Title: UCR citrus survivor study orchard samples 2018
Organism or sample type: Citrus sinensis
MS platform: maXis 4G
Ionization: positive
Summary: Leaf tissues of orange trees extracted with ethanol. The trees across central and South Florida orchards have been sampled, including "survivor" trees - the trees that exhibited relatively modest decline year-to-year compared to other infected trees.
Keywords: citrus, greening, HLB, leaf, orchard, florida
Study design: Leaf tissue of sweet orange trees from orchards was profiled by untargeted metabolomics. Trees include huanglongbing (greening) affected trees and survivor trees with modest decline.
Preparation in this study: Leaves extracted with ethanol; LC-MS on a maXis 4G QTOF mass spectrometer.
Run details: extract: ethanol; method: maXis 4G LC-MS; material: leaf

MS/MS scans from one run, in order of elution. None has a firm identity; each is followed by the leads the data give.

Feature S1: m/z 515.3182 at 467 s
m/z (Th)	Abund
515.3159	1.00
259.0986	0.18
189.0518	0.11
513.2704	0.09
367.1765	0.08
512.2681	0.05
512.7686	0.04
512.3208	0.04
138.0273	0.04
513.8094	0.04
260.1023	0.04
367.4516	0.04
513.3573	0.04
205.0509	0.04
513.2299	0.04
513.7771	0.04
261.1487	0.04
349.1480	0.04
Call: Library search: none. Formula: undetermined.

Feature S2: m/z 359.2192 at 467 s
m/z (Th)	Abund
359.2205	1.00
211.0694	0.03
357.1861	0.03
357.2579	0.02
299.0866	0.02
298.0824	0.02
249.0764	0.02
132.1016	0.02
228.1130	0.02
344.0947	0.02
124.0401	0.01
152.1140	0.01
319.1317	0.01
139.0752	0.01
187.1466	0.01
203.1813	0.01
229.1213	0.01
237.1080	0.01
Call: Tentative composition C20H32NaO4+.

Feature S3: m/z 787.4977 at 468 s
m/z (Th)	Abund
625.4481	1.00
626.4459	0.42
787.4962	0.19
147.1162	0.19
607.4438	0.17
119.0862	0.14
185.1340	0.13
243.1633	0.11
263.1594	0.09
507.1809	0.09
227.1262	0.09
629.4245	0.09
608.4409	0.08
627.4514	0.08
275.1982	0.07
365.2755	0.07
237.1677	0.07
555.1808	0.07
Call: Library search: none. Formula: undetermined. Fragments with one fitting formula: 147.1162 C11H15+.

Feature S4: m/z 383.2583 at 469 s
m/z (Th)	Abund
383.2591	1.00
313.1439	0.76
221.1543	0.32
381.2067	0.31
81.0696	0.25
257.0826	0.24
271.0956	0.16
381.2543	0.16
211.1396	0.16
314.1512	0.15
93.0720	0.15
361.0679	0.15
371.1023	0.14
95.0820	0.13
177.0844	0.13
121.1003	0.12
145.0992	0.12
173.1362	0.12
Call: Tentative composition C25H35O3+. Some main peaks are unassigned, so the spectrum may be mixed.

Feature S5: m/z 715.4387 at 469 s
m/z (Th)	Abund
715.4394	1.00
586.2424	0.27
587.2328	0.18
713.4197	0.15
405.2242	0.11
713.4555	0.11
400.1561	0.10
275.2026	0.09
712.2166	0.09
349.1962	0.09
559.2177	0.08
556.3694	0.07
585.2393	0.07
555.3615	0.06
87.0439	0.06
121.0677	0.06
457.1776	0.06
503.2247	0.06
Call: Tentative composition C39H64NaO10+. A better scan would help confirm this.

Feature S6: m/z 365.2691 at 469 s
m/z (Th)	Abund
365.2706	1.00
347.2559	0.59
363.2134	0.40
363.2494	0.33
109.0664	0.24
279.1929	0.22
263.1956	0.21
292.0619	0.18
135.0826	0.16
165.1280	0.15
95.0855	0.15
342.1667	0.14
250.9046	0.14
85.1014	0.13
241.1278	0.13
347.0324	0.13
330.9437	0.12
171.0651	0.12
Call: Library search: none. Formula: undetermined. Fragments with one fitting formula: 171.0651 C8H11O4+, 95.0855 C7H11+, 85.1014 C6H13+.

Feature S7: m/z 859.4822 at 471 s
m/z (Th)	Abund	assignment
859.4825	1.00	C45H72NaO14+ (precursor)
549.2676	0.13
551.2844	0.12	C29H43O10+
541.3284	0.05
550.2619	0.04	C25H42O13+•
243.0861	0.03	C11H15O6+
552.2864	0.03
333.2058	0.02	C20H29O4+
841.4654	0.01
439.1976	0.01	C22H31O9+
402.1724	0.01
208.1083	0.01
762.4260	0.01
83.0863	0.01	C6H11+
651.3267	0.01
533.1817	0.01	C21H34NaO14+
549.4199	0.01
331.1907	0.01	C20H27O4+
Call: Tentative composition C45H72NaO14+. A better scan would help confirm this.

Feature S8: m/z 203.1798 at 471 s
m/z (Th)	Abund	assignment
203.1805	1.00	C15H23+ (precursor)
147.1179	0.28
119.0854	0.27	C9H11+ (loss of C6H12)
95.0861	0.25	C7H11+
133.1004	0.24	C10H13+ (loss of C5H10)
121.1004	0.18	C9H13+ (loss of C6H10)
161.1320	0.13	C12H17+ (loss of C3H6)
105.0690	0.11	C8H9+ (loss of C7H14)
109.1043	0.08
135.1170	0.08	C10H15+ (loss of C5H8)
81.0707	0.08	C6H9+
93.0710	0.08
96.0887	0.07
145.0994	0.06
174.1408	0.06	C13H18+•
97.9446	0.05
107.0834	0.05
160.1184	0.05
Call: Ion formula C15H23+; adduct and structure open.

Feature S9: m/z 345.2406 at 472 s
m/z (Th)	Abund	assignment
125.0572	1.00	C5H10NaO2+
243.1731	0.85
81.0309	0.64	C3H6NaO+
345.2404	0.44	C20H34NaO3+ (precursor)
244.1762	0.18
143.0677	0.09	C5H12NaO3+
261.1814	0.09	C15H26NaO2+ (loss of C5H8O)
183.0993	0.09	C8H16NaO3+
126.0607	0.09
163.1481	0.08	C12H19+
203.1817	0.06
107.0859	0.05	C8H11+
Call: C20H34NaO3+; most likely C20H34O3 as [M+Na]+. No structure assigned.
Possible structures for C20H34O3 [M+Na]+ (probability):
- CC(C)CC(=O)OC1CC2(C)OC(C)(C)C1CC1C(C)CCC12 0.11
- CC1=CCC2(C)CCC(O)(C(C)C)C2C(OC(=O)CC(C)C)C1 0.05
- CCC(C)C(=O)OC(C)(C)C12CC3CC(C1)C(C(C)(C)O)(C3)C2 0.04
- something else 0.80

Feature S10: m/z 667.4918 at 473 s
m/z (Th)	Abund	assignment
345.2411	1.00	C22H33O3+
346.2443	0.24
243.1727	0.21	C15H24NaO+
125.0571	0.11	C5H10NaO2+
81.0306	0.10	C3H6NaO+
486.2585	0.09
495.2623	0.07
504.2661	0.06
486.7585	0.04
504.7685	0.04
Call: Tentative composition C40H68NaO6+.

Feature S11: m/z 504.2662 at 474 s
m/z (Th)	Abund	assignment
379.2182	1.00	C24H28FN2O+
486.2585	0.78
141.0233	0.74
159.0325	0.68	C6H6FNO3+•
177.0435	0.64
163.1477	0.59	C12H19+
81.0687	0.55
107.0848	0.53	C8H11+
486.7591	0.51
487.3089	0.44
361.2042	0.44
319.1414	0.43
121.1014	0.38
281.1789	0.34	C16H24FNO2+•
105.0694	0.33	C8H9+
95.0857	0.33	C7H11+
147.1170	0.33
195.0550	0.32	C12H7N2O+
Call: Tentative composition C30H35FN3O3+.

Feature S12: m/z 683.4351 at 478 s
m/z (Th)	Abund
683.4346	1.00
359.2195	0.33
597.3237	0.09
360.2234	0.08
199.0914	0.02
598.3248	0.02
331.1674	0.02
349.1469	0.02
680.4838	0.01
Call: Tentative composition C37H63O11+. A better scan would help confirm this.

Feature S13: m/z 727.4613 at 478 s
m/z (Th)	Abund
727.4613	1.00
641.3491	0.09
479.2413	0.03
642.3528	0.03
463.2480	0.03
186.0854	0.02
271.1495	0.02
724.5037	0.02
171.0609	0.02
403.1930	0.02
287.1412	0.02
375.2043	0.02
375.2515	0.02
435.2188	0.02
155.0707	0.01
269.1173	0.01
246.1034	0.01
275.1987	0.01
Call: Tentative composition C39H67O12+. A better scan would help confirm this.

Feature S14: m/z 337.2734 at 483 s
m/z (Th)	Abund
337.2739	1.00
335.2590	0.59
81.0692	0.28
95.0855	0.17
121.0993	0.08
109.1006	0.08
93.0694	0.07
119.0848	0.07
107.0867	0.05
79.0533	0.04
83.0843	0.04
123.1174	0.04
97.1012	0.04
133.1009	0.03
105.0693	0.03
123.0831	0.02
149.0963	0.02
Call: Ion formula C21H37O3+; adduct and structure open.

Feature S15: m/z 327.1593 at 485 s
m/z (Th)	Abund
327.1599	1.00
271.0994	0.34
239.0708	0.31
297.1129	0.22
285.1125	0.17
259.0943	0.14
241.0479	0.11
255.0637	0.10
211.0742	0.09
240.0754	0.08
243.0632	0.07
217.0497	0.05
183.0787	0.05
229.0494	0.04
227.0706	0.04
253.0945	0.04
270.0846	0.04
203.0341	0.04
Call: Ion formula C20H23O4+; adduct and structure open. A better scan would help confirm this.
